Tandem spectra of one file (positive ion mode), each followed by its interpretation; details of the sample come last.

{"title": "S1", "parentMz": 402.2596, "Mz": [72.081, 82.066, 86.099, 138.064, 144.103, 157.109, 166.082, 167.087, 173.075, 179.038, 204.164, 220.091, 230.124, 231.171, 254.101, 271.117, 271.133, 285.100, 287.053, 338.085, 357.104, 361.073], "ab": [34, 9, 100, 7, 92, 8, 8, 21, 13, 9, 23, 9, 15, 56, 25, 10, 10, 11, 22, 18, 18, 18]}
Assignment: Best ion formula, uncertain: C19H36N3O6+. tR 14.3 min.

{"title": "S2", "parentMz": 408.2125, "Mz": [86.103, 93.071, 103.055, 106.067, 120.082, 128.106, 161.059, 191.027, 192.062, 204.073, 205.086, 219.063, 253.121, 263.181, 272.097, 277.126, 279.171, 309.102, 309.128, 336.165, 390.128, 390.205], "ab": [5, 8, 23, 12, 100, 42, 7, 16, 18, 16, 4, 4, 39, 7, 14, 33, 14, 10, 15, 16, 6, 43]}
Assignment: Neutral losses: H2O to 390.205, C5H7NO3 to 279.171. Low-mass fragments fit 103.055 C8H7+, 93.071 C7H9+. No formula scored well. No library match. tR 14.3 min.

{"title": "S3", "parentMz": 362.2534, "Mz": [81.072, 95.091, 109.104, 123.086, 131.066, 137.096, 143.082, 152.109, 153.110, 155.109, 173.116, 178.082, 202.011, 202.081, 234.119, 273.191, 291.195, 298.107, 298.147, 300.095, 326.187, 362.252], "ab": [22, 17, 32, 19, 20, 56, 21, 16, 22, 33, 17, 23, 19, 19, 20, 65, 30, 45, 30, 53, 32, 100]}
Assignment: Best ion formula, uncertain: C18H36NO6+. The call may need more than this one scan. Some main peaks are unassigned, so the spectrum may be mixed. tR 14.4 min.

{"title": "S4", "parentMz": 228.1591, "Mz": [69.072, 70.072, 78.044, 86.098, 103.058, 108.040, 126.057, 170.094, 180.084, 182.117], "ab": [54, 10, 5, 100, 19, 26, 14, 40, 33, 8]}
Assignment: Composition C12H22NO3+; not identified further. A better scan would help confirm this. tR 14.4 min.

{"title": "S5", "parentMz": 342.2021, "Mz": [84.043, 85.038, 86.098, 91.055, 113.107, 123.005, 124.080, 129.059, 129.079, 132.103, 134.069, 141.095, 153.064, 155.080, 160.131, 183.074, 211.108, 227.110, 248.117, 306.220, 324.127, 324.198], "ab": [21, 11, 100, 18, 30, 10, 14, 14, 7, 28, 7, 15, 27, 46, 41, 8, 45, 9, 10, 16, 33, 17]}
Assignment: Low-mass fragments fit 132.103 C6H14NO2+, 113.107 C6H13N2+, 91.055 C7H7+. No formula scored well. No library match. tR 14.4 min.

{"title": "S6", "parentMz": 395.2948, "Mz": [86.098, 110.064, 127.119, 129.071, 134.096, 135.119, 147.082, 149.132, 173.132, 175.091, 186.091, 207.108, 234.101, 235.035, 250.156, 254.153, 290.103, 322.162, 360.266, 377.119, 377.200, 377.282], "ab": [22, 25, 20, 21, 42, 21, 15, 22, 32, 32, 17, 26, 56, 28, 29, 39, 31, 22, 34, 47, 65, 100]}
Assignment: Best ion formula, uncertain: C27H39O2+. tR 14.4 min.

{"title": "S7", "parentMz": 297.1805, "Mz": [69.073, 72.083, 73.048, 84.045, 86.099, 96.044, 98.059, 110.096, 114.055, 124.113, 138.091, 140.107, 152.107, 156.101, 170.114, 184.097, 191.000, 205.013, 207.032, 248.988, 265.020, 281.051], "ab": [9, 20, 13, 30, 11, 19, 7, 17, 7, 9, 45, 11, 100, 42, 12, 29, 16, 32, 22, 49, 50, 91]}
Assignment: Assigned ions: 156.101 C8H14NO2+, 152.107 C9H14NO+, 138.091 C8H12NO+, 84.045 C4H6NO+. Best ion formula, uncertain: C15H25N2O4+. tR 14.4 min.

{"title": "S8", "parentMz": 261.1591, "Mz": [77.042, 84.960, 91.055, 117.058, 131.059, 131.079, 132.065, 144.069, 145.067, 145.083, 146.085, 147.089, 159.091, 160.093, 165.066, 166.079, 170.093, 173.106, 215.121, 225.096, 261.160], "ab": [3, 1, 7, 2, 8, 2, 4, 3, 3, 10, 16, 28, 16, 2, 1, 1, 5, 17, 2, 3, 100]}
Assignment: Likely formula C15H20N2O2 ([M+H]+, ion C15H21N2O2+). tR 14.4 min.

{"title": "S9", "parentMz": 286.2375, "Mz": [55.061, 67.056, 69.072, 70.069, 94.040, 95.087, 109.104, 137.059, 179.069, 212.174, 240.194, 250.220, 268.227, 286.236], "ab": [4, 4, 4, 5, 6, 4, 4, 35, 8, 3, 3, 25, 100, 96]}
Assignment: Neutral losses: H2O to 268.227. Candidate ion formulas, none certain: C16H32NO3+ 0.90. If right, neutral C16H31NO3, [M+H]+. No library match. tR 14.4 min.

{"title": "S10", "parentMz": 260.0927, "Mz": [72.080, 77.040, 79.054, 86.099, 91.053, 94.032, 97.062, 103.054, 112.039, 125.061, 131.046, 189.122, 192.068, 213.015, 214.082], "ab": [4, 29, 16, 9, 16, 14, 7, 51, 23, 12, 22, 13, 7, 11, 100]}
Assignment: Composition C14H14NO4+; not identified further. A better scan would help confirm this. Some main peaks are unassigned, so the spectrum may be mixed. tR 14.5 min.

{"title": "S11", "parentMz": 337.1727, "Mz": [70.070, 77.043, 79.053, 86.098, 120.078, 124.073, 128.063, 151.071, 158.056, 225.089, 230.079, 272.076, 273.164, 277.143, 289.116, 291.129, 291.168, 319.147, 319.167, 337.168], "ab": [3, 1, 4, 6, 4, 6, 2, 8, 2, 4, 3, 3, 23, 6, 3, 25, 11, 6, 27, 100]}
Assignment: Neutral losses: CH2O2 to 291.168. Low-mass fragments fit 86.098 C5H12N+. No formula scored well. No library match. tR 14.5 min.

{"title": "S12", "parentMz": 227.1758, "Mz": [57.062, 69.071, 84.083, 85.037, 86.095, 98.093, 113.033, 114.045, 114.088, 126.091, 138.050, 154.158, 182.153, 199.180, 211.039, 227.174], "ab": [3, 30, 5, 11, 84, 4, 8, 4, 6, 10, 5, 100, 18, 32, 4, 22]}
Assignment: Likely formula C12H22N2O2 ([M+H]+, ion C12H23N2O2+). Class: Carboxylic acids and derivatives. A better scan would help confirm this. tR 14.5 min.
Candidates, with the chance of each: Cyclo(L-leucyl-leucyl), CC(C)CC1NC(=O)C(CC(C)C)NC1=O as [M+H]+ (0.21); Cyclo-(Leu-Ile), CCC(C)C1N=C(O)C(CC(C)C)N=C1O as [M+H]+ (0.17); cyclo(L-isoleucyl-isoleucyl), CCC(C)C1NC(=O)C(C(C)CC)NC1=O as [M+H]+ (0.10); Leucylleucine, CC(C)CC(N)C(=O)NC(CC(C)C)C(=O)O as [M+H-H2O]+ (0.07); other (0.45)

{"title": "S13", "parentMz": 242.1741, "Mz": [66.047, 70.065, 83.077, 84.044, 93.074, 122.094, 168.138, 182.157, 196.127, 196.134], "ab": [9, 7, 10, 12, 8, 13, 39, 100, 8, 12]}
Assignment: Neutral losses: C2H6O to 196.134. Low-mass fragments fit 84.044 C4H6NO+, 70.065 C4H8N+. No formula scored well. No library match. tR 14.5 min.

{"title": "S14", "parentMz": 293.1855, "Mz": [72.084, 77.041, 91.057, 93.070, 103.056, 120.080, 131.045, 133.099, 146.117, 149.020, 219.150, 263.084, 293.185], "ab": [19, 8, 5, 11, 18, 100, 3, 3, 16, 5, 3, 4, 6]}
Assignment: [M+H]+ of C16H24N2O3; a weak lead is CCOC(=O)C(Cc1ccccc1)NC(=O)C(N)C(C)C or something close to it. Class: Carboxylic acids and derivatives. A better scan would help confirm this. tR 14.5 min.
Candidates for C16H24N2O3 [M+H]+, with the chance of each: CCOC(=O)C(Cc1ccccc1)NC(=O)C(N)C(C)C (0.69); other (0.31)

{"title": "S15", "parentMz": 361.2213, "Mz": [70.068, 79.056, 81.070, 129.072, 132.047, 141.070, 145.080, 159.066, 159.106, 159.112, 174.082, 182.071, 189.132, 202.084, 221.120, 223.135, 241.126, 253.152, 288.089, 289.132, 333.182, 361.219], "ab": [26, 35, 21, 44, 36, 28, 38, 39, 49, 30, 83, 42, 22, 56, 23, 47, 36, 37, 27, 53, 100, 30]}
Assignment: Low-mass fragments fit 141.070 C11H9+, 81.070 C6H9+. No formula scored well. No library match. tR 14.5 min.

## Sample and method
Source given for the study: vinegar
Instrument: Agilent 5977B,  TripleTOF5600
Material: commercial vinegar
Dataset: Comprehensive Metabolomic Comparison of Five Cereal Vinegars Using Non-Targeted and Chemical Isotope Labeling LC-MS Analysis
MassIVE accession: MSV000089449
